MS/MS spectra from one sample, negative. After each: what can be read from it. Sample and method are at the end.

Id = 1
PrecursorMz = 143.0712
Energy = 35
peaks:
peak 59.014 / 999 <C2H3O2->;
peak 80.916 / 65;
peak 129.921 / 27;
peak 131.019 / 28
END
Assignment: C7H11O3-; most likely C7H12O3 as [M-H]-. No structure assigned. (p = 0.89) The spectrum may be mixed. It comes off at 17.7 min.

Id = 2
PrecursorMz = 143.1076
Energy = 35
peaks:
peak 59.013 / 999 <C2H3O2->;
peak 80.916 / 75;
peak 89.029 / 31;
peak 96.100 / 39;
peak 136.976 / 34;
peak 143.107 / 265 <C8H15O2- (precursor)>
END
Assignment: C8H15O2-; most likely C8H16O2 as [M-H]-. No structure assigned. (p = 0.80). It comes off at 17.7 min.
Ranked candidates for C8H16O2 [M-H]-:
- 0.25 Hexyl acetate, CCCCCCOC(C)=O
- 0.75 not listed

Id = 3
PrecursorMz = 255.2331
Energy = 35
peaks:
peak 59.013 / 999 <C2H3O2->;
peak 129.078 / 27;
peak 156.990 / 42;
peak 162.011 / 32;
peak 255.232 / 534 <C16H31O2- (precursor)>
END
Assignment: C16H31O2-; most likely C16H32O2 as [M-H]-. No structure assigned. (p = 0.74). It comes off at 17.7 min.
Ranked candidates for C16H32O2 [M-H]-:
- 0.25 Tetradecyl acetate, CCCCCCCCCCCCCCOC(C)=O
- 0.04 tetradecan-2-yl acetate, CCCCCCCCCCCCC(C)OC(C)=O
- 0.03 tetradecan-6-yl acetate, CCCCCCCCC(CCCCC)OC(C)=O
- 0.03 tetradecan-7-yl acetate, CCCCCCCC(CCCCCC)OC(C)=O
- 0.65 not listed

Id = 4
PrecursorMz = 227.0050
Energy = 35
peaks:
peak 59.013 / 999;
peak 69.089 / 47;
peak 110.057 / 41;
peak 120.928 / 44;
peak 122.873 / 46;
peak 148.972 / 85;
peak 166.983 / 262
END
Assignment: Losses from the precursor: C2H4O2 to 166.983. Formula candidates: C6H11O5S2- (score 0.35, explains 57%). It comes off at 17.7 min.

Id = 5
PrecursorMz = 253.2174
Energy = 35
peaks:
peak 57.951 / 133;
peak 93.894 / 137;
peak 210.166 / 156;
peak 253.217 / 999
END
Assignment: Best ion formula, uncertain: C16H29O2-. It comes off at 17.7 min.

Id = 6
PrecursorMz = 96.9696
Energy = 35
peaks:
peak 60.993 / 999 <CHO3->;
peak 71.046 / 101;
peak 78.959 / 852 <CClO2->;
peak 82.934 / 98
END
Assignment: CH2ClO3-; most likely CH3ClO3 as [M-H]-. No structure assigned. This scan alone may not settle the call. (p = 0.81). It comes off at 17.8 min.
Ranked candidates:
- 0.28 chloromethanetriol, OC(O)(O)Cl as [M-H]-
- 0.05 Carbonic acid, O=C(O)O as [M+Cl]-
- 0.03 dihydroxymethyl hypochlorite, OC(O)OCl as [M-H]-
- 0.64 not listed

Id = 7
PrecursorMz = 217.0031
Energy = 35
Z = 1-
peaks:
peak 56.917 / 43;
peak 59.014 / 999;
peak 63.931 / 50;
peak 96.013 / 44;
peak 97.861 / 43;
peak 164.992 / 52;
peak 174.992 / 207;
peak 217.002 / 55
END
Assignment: Losses from the precursor: C2H2O to 174.992. Formula candidates: C4H11O6P2- (score 0.13, explains 58%). It comes off at 17.8 min.

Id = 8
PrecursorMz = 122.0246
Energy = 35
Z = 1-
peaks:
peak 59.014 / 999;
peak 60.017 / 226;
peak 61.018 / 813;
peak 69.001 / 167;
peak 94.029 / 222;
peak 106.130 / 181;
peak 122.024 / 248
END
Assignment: C6H4NO2-; most likely C6H5NO2 as [M-H]-. No structure assigned. It comes off at 17.8 min.

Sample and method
Source: Vibrio cholerae
Instrument: Thermo Fusion Orbitrap
Study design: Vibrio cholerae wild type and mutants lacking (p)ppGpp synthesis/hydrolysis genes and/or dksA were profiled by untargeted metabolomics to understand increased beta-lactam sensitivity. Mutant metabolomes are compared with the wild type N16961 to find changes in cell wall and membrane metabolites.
This injection: material: bacterial cells; strain: N16961 background; method: hilic neg; factor: mutanat; sample source: Bacterial origin
Dataset: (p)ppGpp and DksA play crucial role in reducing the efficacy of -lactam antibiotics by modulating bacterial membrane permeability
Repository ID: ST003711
